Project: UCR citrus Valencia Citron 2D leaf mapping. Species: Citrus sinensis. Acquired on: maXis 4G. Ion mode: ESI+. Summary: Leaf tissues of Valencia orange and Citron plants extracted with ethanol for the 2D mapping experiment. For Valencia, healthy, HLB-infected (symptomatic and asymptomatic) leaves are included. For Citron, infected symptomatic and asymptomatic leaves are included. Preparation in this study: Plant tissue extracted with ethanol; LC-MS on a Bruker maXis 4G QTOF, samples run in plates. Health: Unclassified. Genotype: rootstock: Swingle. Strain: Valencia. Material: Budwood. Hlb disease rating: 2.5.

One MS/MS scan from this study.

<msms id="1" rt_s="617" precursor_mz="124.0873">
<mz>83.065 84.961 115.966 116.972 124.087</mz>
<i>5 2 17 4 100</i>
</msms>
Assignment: Composition C6H10N3+; not identified further. A better scan would help confirm this.
